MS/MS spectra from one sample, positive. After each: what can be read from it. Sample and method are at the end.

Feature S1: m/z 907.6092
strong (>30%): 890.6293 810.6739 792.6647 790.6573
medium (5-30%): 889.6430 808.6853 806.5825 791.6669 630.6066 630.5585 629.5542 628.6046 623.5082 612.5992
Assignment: Best ion formula, uncertain: C47H89NO13P+. What was isolated is the M+1 isotope of that ion. tR 380 s.

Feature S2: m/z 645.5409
strong (>30%): 645.5436 [C41H73O5+ (precursor)]
medium (5-30%): 627.5424 341.3052 [C21H41O3+] 287.2383 [C20H31O+] 269.2281
weak (<5%): 627.6447 361.2751 [C23H37O3+] 343.2513 279.2885 265.2702 264.2702 259.2445 203.1785 [C15H23+] 189.1677
Assignment: Best ion formula, uncertain: C41H73O5+. This ion alone may not settle the call. Estimated probability 0.59. tR 488 s.

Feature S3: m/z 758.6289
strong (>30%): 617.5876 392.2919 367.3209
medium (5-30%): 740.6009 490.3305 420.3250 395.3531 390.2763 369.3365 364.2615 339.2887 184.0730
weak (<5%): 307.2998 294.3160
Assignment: Formula candidates: C47H84NO6+ 0.51. Top candidate: [M+NH4]+ of C47H80O6. Assuming C47H84NO6+: assigned ions: 617.5876 C41H77O3+, 395.3531 C25H47O3+, 369.3365 C23H45O3+, 367.3209 C23H43O3+, 364.2615 C25H34NO+, 339.2887 C21H39O3+. tR 494 s.

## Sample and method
Species: Mus musculus
Study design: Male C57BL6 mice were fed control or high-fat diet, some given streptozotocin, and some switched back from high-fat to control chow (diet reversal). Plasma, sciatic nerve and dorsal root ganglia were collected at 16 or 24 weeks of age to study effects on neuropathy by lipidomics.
Time: 16 weeks of age
Treatment: high-fat diet plus streptozotocin
Strain: C57BL/6
Material: sciatic nerve
Title: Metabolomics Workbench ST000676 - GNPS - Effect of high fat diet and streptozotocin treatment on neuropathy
